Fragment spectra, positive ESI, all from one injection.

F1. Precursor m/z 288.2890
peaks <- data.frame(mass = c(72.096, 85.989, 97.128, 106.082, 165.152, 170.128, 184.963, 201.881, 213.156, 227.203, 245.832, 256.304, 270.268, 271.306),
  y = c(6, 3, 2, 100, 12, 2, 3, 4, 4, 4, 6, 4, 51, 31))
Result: Best ion formula, uncertain: C17H38NO2+. Retention time: 464 s.

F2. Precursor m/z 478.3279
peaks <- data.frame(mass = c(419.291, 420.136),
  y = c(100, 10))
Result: Ion formula C24H49NO6P+; adduct and structure open. A better scan would help confirm this. Retention time: 444 s.
Annotated peaks: m/z 419.291 C22H44O5P+ (C2H5NO lost)

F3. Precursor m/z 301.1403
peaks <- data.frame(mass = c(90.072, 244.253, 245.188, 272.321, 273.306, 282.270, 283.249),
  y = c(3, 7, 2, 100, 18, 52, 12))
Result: Best ion formula, uncertain: C16H22NaO4+. Another ion of the same compound would help confirm this. Much of the strong signal is not assigned to this ion. Retention time: 489 s.

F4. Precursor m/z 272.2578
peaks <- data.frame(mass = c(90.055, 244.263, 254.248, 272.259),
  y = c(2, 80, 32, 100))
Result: C16H34NO2+; most likely C16H33NO2 as [M+H]+. No structure assigned. Retention time: 428 s.
Annotated peaks: m/z 272.259 precursor; m/z 254.248 C16H32NO+ (H2O lost); m/z 244.263 C15H34NO+ (CO lost)

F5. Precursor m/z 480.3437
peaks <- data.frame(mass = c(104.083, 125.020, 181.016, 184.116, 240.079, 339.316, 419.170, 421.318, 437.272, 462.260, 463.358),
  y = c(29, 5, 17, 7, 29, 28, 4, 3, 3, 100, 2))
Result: Best ion formula, uncertain: C24H51NO6P+. A better scan would help confirm this. Retention time: 485 s.

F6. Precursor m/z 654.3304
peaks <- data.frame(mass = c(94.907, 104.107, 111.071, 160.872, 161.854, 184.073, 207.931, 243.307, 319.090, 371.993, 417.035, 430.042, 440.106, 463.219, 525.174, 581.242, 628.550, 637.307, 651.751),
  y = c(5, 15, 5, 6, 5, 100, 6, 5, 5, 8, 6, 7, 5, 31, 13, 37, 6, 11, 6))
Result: Best ion formula, uncertain: C33H54NO8P2+. The call may need more than this one scan. Retention time: 471 s.
Annotated peaks: m/z 581.242 C29H43O8P2+ (C4H11N lost); m/z 184.073 C5H15NO4P+

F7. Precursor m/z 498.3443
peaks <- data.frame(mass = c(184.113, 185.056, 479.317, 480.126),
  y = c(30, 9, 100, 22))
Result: Best ion formula, uncertain: C24H51NO7P+. What was isolated is the M+2 isotope of that ion. Retention time: 442 s.

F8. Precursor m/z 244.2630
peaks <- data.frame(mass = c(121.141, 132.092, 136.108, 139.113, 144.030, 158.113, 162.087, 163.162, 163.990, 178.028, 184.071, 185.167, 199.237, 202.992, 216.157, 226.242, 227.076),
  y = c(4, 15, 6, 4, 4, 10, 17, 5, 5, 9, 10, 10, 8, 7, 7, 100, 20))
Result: Best ion formula, uncertain: C15H34NO+. A better scan would help confirm this. Much of the strong signal is not assigned to this ion. Retention time: 440 s.

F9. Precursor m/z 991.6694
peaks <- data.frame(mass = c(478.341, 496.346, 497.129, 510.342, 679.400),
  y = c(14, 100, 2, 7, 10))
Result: Best ion formula, uncertain: C48H101N2O14P2+. A better scan would help confirm this. Retention time: 431 s.

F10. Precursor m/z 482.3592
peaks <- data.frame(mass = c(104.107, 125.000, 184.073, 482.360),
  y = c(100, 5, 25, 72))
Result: Probably LPC O-16:0, C24H52NO6P, as [M+H]+. Retention time: 484 s.
Annotated peaks: m/z 482.360 precursor; m/z 184.073 C5H15NO4P+; m/z 125.000 C2H6O4P+; m/z 104.107 C5H14NO+

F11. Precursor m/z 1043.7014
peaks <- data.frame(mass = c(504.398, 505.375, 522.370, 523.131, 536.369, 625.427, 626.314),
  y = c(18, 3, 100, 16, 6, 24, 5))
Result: Best ion formula, uncertain: C52H105N2O14P2+. A better scan would help confirm this. Much of the strong signal is not assigned to this ion. Retention time: 459 s.

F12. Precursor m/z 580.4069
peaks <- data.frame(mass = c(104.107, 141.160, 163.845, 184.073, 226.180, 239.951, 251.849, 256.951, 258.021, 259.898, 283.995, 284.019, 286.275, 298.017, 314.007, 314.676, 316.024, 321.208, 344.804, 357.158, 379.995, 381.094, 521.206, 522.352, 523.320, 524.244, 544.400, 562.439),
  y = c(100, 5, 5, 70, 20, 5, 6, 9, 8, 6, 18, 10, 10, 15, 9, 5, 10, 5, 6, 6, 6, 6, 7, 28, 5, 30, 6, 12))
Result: Best ion formula, uncertain: C28H59N3O7P+. A better scan would help confirm this. Retention time: 458 s.
Annotated peaks: m/z 286.275 C17H36NO2+; m/z 226.180 C13H24NO2+; m/z 184.073 C5H15NO4P+; m/z 104.107 C5H14NO+

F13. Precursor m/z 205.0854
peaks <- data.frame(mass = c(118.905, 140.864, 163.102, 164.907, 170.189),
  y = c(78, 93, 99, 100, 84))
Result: Best ion formula, uncertain: C12H13O3+. Retention time: 449 s.

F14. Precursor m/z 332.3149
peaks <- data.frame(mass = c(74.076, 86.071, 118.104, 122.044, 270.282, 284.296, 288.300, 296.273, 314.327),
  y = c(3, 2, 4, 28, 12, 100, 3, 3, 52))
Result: Best ion formula, uncertain: C19H42NO3+. A better scan would help confirm this. Retention time: 432 s.

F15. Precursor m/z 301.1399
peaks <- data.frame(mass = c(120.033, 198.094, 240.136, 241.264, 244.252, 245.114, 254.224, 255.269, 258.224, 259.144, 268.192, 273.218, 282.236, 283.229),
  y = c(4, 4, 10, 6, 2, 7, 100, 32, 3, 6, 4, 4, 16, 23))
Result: Best ion formula, uncertain: C16H22NaO4+. A better scan would help confirm this. Much of the strong signal is not assigned to this ion. Retention time: 434 s.

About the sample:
Organism or sample type: Homo sapiens
This injection: extract: modified Folch chloroform/methanol; material: plasma; method: LC-MS positive mode, Orbitrap Velos, CSH column
Data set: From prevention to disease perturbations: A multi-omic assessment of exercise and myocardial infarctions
